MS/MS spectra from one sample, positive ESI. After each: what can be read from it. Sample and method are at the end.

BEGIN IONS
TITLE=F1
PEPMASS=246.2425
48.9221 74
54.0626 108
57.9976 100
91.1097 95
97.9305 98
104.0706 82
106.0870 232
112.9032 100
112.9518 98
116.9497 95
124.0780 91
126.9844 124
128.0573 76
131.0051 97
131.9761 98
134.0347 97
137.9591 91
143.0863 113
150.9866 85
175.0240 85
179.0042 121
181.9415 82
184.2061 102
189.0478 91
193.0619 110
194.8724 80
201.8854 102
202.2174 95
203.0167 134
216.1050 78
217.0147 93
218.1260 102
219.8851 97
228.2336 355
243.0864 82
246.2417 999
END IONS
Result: Ion formula probably C14H32NO2+. Retention time: 1.8 min.

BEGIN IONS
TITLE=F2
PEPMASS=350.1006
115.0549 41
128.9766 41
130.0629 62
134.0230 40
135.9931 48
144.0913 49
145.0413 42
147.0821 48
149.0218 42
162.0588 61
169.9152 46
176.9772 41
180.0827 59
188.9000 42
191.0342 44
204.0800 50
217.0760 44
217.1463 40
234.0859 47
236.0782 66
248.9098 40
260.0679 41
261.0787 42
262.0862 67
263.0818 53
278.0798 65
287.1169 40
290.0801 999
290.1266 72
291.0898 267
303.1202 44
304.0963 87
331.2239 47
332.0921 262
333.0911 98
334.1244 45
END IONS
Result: Neutral losses: H2O to 332.0921, C2H4O2 to 290.0801. Tentative formulas, best first: C12H20N3O7S+ 0.45. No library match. Retention time: 1.9 min.

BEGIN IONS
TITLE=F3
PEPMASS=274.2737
58.0112 12
74.9885 13
97.9875 11
102.0893 34
106.0851 68 C4H12NO2+
127.0247 12
128.9677 12
130.1555 12
131.0437 15
136.0883 16
148.9832 13
164.1253 11
165.0017 15
170.0761 12
170.9846 12
173.1267 11
174.8847 14
175.0635 10
178.8366 11
178.9855 12
180.9856 12
186.0262 11
207.1013 11
212.2325 17
212.9896 13
214.2563 11
215.0124 14
217.1250 12
230.2482 32 C14H32NO+
231.2462 16
256.2636 237 C16H34NO+
257.2657 50
257.3155 12
258.2702 13
264.8697 11
274.2736 999 precursor
END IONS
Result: Likely formula C16H35NO2 ([M+H]+, ion C16H36NO2+). Retention time: 2.0 min.

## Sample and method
Source: Homo sapiens
Mass spectrometer: maXis
Study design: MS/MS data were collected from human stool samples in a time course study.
Method: maXis instrument, MS/MS
Material: stool
Data set: Human Stool Study from Human Stool
Tags: Human, Time Course, Stool
MassIVE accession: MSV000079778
